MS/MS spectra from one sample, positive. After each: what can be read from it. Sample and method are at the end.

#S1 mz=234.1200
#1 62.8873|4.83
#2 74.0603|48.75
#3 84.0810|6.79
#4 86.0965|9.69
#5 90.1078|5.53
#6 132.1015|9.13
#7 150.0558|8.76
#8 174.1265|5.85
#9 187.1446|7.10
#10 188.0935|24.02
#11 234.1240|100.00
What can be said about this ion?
By mass alone: 86.0965 C5H12N+, 84.0810 C5H10N+, 74.0603 C3H8NO+. Observed at 40 s.

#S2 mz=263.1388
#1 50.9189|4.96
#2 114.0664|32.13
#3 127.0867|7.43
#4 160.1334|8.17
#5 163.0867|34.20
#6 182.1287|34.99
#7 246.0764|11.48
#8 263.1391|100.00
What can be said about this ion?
Ion formula probably C14H19N2O3+. Another ion of the same compound would help confirm this. Observed at 39 s.

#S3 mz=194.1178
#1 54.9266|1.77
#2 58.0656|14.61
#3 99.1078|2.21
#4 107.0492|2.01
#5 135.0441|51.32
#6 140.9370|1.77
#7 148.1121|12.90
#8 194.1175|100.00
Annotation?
[M]+ of C11H16NO2; best candidate, uncertain: (4-carboxyphenyl)methyl-trimethylazanium, C[N+](C)(C)Cc1ccc(C(=O)O)cc1. Confidence 0.56. Observed at 39 s.
Peak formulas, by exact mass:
194.1175 C11H16NO2+ (precursor)
148.1121 C10H14N+ loss of CH2O2
135.0441 C8H7O2+ loss of C3H9N
58.0656 C3H8N+ loss of C8H8O2
Possible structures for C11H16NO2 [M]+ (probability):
0.56 (4-carboxyphenyl)methyl-trimethylazanium, C[N+](C)(C)Cc1ccc(C(=O)O)cc1
0.06 (3-carboxyphenyl)methyl-trimethylazanium, C[N+](C)(C)Cc1cccc(C(=O)O)c1
0.38 not listed

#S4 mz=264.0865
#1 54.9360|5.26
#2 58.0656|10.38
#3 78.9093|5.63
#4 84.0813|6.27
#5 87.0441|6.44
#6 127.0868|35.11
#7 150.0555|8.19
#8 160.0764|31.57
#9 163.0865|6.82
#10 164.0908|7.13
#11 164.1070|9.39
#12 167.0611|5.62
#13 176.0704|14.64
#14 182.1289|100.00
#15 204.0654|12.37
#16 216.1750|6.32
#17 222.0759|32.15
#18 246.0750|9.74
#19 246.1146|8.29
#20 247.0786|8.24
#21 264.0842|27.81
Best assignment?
Losses from the precursor: C2H2O to 222.0759, C2H4O2 to 204.0654. By mass alone: 167.0611 C11H7N2+, 127.0868 C6H11N2O+, 87.0441 C4H7O2+, 84.0813 C5H10N+, 58.0656 C3H8N+. Observed at 40 s.

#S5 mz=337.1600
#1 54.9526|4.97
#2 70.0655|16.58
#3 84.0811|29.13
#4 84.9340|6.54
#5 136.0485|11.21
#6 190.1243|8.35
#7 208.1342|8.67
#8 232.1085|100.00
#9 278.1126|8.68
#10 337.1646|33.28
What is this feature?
By mass alone: 84.0811 C5H10N+, 70.0655 C4H8N+. Observed at 36 s.

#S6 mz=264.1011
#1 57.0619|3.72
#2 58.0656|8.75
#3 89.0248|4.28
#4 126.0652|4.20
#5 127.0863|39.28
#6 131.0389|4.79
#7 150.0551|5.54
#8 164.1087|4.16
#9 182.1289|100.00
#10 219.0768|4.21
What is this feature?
Tentative formulas, best first: C9H18N3O4S+, score 0.60. The first would be C9H17N3O4S as [M+H]+. Under C9H18N3O4S+: peaks explained: 182.1289 C9H16N3O+, 150.0551 C8H8NO2+, 127.0863 C6H11N2O+, 58.0656 C3H8N+. Observed at 38 s.

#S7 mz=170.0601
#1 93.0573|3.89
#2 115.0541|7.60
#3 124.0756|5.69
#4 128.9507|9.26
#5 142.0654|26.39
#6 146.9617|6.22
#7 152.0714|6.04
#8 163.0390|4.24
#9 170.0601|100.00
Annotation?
The ion is C11H8NO+. Observed at 52 s.

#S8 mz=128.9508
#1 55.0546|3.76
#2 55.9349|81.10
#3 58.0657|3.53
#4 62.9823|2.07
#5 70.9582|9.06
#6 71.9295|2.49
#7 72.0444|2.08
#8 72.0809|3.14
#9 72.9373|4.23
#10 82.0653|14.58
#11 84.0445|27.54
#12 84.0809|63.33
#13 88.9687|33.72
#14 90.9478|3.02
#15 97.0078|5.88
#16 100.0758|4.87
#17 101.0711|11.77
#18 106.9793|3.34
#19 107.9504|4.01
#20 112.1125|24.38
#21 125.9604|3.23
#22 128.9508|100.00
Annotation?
Reads as inorganic or metal-containing ion. Confidence 0.80. Observed at 38 s.

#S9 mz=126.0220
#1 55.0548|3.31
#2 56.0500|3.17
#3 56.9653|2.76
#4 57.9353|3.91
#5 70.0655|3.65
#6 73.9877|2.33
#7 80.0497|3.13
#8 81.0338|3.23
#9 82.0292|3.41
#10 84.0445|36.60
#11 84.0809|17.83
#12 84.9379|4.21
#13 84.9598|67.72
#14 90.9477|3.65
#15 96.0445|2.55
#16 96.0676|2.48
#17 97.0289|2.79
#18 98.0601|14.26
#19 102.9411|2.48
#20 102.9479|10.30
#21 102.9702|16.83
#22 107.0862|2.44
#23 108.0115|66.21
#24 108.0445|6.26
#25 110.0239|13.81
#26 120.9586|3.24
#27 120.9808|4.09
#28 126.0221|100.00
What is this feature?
C2H7NO3S, seen as [M+H]+; assigned to Taurine, NCCS(=O)(=O)O. Observed at 37 s.

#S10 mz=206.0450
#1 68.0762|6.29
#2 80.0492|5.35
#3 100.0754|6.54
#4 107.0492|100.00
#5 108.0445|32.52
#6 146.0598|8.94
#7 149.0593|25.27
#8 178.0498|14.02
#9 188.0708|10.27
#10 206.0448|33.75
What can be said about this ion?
Ion formula probably C10H8NO4+. Confidence 0.88. Observed at 37 s.
Peak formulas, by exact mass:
206.0448 C10H8NO4+ (precursor)
178.0498 C9H8NO3+ loss of CO
108.0445 C6H6NO+ loss of C4H2O3
107.0492 C7H7O+ loss of C3HNO3
Possible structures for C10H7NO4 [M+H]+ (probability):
0.42 xanthurenic acid, O=C(O)c1cc(O)c2cccc(O)c2n1
0.58 not listed

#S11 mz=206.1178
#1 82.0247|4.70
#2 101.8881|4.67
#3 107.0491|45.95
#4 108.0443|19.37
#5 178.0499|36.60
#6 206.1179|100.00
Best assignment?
Ion formula probably C12H16NO2+. Confidence 0.64. Observed at 40 s.
Peak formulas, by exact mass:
206.1179 C12H16NO2+ (precursor)
108.0443 C6H6NO+ loss of C6H10O
107.0491 C7H7O+ loss of C5H9NO
Possible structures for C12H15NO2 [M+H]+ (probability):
0.45 N-cyclopropyl-3-(4-hydroxyphenyl)propanamide, O=C(CCc1ccc(O)cc1)NC1CC1
0.55 not listed

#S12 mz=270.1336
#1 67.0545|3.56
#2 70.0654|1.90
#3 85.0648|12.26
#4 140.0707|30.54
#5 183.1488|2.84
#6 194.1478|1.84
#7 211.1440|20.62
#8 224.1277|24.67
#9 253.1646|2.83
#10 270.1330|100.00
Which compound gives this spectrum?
Ion C13H20NO5+, likely [M+H]+ of C13H19NO5; structure open. This scan alone may not settle the call. Confidence 0.86. Observed at 41 s.
Peak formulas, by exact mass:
270.1330 C13H20NO5+ (precursor)
224.1277 C12H18NO3+ loss of CH2O2
140.0707 C7H10NO2+ loss of C6H10O3
85.0648 C5H9O+ loss of C8H11NO4
70.0654 C4H8N+
67.0545 C5H7+

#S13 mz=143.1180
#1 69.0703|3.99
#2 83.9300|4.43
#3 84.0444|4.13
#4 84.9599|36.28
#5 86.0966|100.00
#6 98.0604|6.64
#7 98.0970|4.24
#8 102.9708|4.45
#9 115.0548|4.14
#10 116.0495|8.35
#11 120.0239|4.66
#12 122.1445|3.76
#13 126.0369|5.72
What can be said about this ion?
Ion C7H15N2O+, likely [M+H]+ of C7H14N2O; structure open. Confidence 0.86. Observed at 37 s.
Peak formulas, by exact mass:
98.0970 C6H12N+ loss of CH3NO
98.0604 C5H8NO+ loss of C2H7N
86.0966 C5H12N+ loss of C2H3NO
84.0444 C4H6NO+ loss of C3H9N

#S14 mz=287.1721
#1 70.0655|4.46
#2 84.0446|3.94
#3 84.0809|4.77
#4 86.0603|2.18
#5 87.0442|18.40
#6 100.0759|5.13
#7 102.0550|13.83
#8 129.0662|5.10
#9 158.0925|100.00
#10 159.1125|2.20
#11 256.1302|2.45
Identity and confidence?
Tentative formulas, best first: C12H23N4O4+, score 0.15. By mass alone: 158.0925 C6H12N3O2+, 129.0662 C5H9N2O2+, 102.0550 C4H8NO2+, 100.0759 C5H10NO+, 87.0442 C4H7O2+. Observed at 34 s.

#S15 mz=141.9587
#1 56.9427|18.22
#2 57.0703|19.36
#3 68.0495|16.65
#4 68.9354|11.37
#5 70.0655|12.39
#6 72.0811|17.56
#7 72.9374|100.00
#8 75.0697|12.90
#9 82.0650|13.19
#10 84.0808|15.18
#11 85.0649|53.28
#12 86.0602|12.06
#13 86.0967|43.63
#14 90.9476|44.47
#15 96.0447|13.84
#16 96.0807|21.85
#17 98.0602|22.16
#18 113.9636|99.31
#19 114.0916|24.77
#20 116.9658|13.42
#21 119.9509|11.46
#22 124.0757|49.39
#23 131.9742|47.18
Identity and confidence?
Reads as iron adduct ion (FeC3H4NO2+). Confidence 0.90. Observed at 35 s.

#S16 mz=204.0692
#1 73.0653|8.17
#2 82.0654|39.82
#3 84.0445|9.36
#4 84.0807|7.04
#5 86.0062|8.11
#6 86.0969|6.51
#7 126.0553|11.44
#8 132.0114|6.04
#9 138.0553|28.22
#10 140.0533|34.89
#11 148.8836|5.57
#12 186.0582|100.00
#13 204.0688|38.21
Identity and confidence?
Ion formula probably C8H14NO3S+. This scan alone may not settle the call. Confidence 0.89. Observed at 41 s.
Peak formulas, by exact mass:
204.0688 C8H14NO3S+ (precursor)
186.0582 C8H12NO2S+ loss of H2O
140.0533 C7H10NS+ loss of CH2O2 + H2O
138.0553 C7H8NO2+ loss of CH6OS
132.0114 C4H6NO2S+ loss of C4H8O
126.0553 C6H8NO2+ loss of C2H6OS
86.0969 C5H12N+ loss of C3H2O3S
86.0062 C3H4NS+ loss of C5H10O3
84.0807 C5H10N+ loss of C3H4O3S
84.0445 C4H6NO+ loss of C4H8O2S
82.0654 C5H8N+ loss of C3H6O3S
73.0653 C4H9O+ loss of C4H5NO2S

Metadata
Organism: Mus musculus
MS platform: Q Exactive
Time: day 62
Material: feces
Latitude and longitude as deposited: 40.10 N, 107.25 W
Setting: normal light:dark cycle
Strain: C57BL/6N
Treatment: vehicle (borate-buffered saline)
Method: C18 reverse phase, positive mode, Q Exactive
Social defeat: SHC
Study: ONR Primary - Stool
Repository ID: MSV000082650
